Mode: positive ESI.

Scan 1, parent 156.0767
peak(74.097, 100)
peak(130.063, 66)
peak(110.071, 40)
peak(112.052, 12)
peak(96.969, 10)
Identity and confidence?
The ion is C6H10N3O2+. Retention time: 15 s.

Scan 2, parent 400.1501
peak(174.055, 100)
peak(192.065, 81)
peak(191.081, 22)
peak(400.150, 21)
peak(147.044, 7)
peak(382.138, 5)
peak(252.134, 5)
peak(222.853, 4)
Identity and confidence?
Tentative composition C20H22N3O6+. (p = 0.87). Retention time: 144 s.
Annotated peaks: 147.044 C9H7O2+; 174.055 C10H8NO2+; 191.081 C10H11N2O2+; 192.065 C10H10NO3+; 252.134 C12H18N3O3+ loss of C8H4O3; 400.150 C20H22N3O6+ (precursor)

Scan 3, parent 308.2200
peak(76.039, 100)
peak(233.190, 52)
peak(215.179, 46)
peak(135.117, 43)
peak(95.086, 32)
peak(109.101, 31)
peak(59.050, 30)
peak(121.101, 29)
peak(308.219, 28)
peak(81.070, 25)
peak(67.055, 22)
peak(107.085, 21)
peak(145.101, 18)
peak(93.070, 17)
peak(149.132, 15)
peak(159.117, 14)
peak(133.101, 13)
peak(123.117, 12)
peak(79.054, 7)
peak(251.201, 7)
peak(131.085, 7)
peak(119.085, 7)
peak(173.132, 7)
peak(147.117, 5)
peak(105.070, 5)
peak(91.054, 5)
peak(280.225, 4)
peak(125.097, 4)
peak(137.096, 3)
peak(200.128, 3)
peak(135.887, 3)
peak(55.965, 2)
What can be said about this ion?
Tentatively the lipid FA 16:3 amide of glycine (C18H29NO3, [M+H]+). (p = 0.54). Retention time: 204 s.
Annotated peaks: 59.050 C3H7O+; 67.055 C5H7+; 76.039 C2H6NO2+; 79.054 C6H7+; 81.070 C6H9+; 91.054 C7H7+; 93.070 C7H9+; 95.086 C7H11+; 105.070 C8H9+; 107.085 C8H11+; 109.101 C8H13+ loss of C10H17NO3; 119.085 C9H11+ loss of C9H19NO3; 121.101 C9H13+ loss of C9H17NO3; 123.117 C9H15+ loss of C9H15NO3; 131.085 C10H11+ loss of C8H19NO3; 133.101 C10H13+ loss of C8H17NO3; 135.117 C10H15+ loss of C8H15NO3; 145.101 C11H13+ loss of C7H17NO3; 147.117 C11H15+ loss of C7H15NO3; 149.132 C11H17+ loss of C7H13NO3; 159.117 C12H15+ loss of C6H15NO3; 173.132 C13H17+ loss of C5H13NO3; 215.179 C16H23+ loss of C2H7NO3; 233.190 C16H25O+ loss of C2H5NO2; 251.201 C16H27O2+ loss of C2H3NO; 308.219 C18H30NO3+ (precursor)

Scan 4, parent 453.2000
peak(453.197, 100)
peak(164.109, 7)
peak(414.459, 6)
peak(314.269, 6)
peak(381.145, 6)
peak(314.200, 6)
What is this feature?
Tentative composition C23H30N2NaO6+. This scan alone may not settle the call. Retention time: 269 s.

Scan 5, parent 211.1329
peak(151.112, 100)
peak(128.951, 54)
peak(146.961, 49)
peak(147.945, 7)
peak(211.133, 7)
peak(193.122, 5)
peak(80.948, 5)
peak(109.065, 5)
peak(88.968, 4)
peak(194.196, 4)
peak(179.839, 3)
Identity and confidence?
Tentative composition C12H19O3+. Much of the strong signal is not assigned to this ion. Retention time: 326 s.

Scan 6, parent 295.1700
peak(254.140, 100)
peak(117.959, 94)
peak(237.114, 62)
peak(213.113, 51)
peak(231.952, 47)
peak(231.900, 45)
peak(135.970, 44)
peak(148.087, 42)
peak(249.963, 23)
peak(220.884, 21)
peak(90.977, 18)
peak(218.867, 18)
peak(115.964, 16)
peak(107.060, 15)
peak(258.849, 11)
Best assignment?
By mass alone: 148.087 C8H10N3+, 107.060 C6H7N2+. Retention time: 713 s.

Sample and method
Organism or sample type: Homo sapiens
MS platform: Q Exactive
Clinical group: sleep deprivation
Method: C18 positive mode Q Exactive
Material: blood plasma
Extract: methanol-water (4:1)
Time: Visit2
Sampling clock time: 23:15
Project: ONR Primary - Human-Plasma
MassIVE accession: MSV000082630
